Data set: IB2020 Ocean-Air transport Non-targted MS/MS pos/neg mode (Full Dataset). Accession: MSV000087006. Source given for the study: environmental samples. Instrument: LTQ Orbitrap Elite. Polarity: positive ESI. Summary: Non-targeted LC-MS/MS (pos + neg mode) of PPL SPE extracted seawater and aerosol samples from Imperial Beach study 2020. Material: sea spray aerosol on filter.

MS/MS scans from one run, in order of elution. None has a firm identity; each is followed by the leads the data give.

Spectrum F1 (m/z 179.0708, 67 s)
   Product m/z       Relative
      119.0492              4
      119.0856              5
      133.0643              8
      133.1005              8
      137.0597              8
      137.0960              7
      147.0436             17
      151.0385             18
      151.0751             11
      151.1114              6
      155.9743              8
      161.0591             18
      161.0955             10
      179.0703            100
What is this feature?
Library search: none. No formula scored well. Precursor loses H2O to 161.0591, CO to 151.0751, C2H4 to 151.0385, CH4O to 147.0436. Low-mass fragments fit 151.0751 C9H11O2+, 137.0597 C8H9O2+, 119.0856 C9H11+.

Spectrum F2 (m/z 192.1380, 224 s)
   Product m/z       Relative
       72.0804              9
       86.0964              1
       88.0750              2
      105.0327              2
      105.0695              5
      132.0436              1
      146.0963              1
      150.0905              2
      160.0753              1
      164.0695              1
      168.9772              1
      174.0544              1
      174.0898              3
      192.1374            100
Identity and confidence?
Likely formula C12H17NO ([M+H]+, ion C12H18NO+).
Peaks:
72.0804 = C4H10N+ (C8H8O lost)
86.0964 = C5H12N+ (C7H6O lost)
88.0750 = C4H10NO+ (C8H8 lost)
105.0327 = C7H5O+ (C5H13N lost)
105.0695 = C8H9+ (C4H9NO lost)
146.0963 = C10H12N+ (C2H6O lost)
150.0905 = C9H12NO+ (C3H6 lost)
192.1374 = precursor

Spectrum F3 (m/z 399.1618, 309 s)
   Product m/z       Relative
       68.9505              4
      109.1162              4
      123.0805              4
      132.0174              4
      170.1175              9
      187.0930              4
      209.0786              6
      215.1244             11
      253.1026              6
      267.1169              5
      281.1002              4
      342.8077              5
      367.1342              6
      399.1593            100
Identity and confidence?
Tentative composition C17H28NaO9+. Another ion of the same compound would help confirm this.
Peaks:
123.0805 = C8H11O+
132.0174 = C6H5NaO2+•
187.0930 = C7H16NaO4+
215.1244 = C9H20NaO4+ (C8H8O5 lost)
281.1002 = C14H17O6+ (C3H11NaO3 lost)
367.1342 = C16H24NaO8+ (CH4O lost)
399.1593 = precursor

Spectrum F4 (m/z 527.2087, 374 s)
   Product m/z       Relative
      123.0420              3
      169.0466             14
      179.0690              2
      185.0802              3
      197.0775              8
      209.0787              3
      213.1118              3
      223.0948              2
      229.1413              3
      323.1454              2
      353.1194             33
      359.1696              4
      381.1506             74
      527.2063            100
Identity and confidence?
Likely formula C23H36O12 ([M+Na]+, ion C23H36NaO12+).
Peaks:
169.0466 = C6H10NaO4+
197.0775 = C8H14NaO4+
213.1118 = C11H17O4+
353.1194 = C15H22NaO8+ (C8H14O4 lost)
359.1696 = C17H27O8+ (C6H9NaO4 lost)
381.1506 = C17H26NaO8+ (C6H10O4 lost)
527.2063 = precursor

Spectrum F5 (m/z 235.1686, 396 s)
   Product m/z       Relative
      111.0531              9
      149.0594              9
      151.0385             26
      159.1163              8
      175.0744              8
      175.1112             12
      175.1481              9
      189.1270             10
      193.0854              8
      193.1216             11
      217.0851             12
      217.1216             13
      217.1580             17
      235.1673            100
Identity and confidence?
Ion formula C15H23O2+; adduct and structure open. A better scan would help confirm this.
Peaks:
149.0594 = C9H9O2+ (C6H14 lost)
159.1163 = C12H15+ (C3H8O2 lost)
175.1112 = C12H15O+ (C3H8O lost)
175.1481 = C13H19+ (C2H4O2 lost)
189.1270 = C13H17O+ (C2H6O lost)
193.1216 = C12H17O2+ (C3H6 lost)
217.1580 = C15H21O+ (H2O lost)
235.1673 = precursor

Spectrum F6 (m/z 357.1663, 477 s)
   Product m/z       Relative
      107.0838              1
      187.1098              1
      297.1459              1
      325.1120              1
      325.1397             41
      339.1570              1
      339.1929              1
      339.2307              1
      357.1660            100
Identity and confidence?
Tentative composition C19H26NaO5+. A better scan would help confirm this.
Peaks:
325.1397 = C18H22NaO4+ (CH4O lost)
357.1660 = precursor

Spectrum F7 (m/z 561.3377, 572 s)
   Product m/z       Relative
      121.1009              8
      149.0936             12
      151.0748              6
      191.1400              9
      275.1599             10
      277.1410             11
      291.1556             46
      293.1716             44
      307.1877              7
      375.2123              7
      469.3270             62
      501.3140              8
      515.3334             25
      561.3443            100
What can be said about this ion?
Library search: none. Formula candidates: C30H50NaO8+ (88% of fragment height). If right, neutral C30H50O8, [M+Na]+. If C30H50NaO8+: peaks explained: 515.3334 C29H48NaO6+, 469.3270 C28H46NaO4+, 375.2123 C20H32NaO5+, 307.1877 C16H28NaO4+, 293.1716 C15H26NaO4+, 291.1556 C15H24NaO4+, 275.1599 C15H24NaO3+, 191.1400 C11H20NaO+, 151.0748 C9H11O2+, 149.0936 C8H14NaO+, 121.1009 C9H13+.

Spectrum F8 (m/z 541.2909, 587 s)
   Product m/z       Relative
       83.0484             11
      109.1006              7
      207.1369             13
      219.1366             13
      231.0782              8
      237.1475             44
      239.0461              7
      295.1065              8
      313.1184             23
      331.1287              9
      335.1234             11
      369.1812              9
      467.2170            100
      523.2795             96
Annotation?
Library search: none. No formula scored well. Precursor loses H2O to 523.2795. Low-mass fragments fit 109.1006 C8H13+, 83.0484 C5H7O+.

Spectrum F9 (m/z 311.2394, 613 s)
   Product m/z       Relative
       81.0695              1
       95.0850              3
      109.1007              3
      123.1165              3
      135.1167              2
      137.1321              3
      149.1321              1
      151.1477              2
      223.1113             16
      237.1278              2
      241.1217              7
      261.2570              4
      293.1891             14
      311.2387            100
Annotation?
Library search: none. No formula scored well. Low-mass fragments fit 151.1477 C11H19+, 149.1321 C11H17+, 137.1321 C10H17+, 135.1167 C10H15+, 123.1165 C9H15+, 109.1007 C8H13+, 95.0850 C7H11+, 81.0695 C6H9+.

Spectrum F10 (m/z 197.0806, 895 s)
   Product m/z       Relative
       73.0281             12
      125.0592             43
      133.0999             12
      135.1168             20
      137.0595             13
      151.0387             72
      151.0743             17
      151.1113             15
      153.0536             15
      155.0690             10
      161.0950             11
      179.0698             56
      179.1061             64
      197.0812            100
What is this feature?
Likely formula C10H12O4 ([M+H]+, ion C10H13O4+).
Peaks:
73.0281 = C3H5O2+ (C7H8O2 lost)
125.0592 = C7H9O2+ (C3H4O2 lost)
137.0595 = C8H9O2+ (C2H4O2 lost)
151.0387 = C8H7O3+ (C2H6O lost)
151.0743 = C9H11O2+ (CH2O2 lost)
153.0536 = C8H9O3+ (C2H4O lost)
155.0690 = C8H11O3+ (C2H2O lost)
179.0698 = C10H11O3+ (H2O lost)
197.0812 = precursor
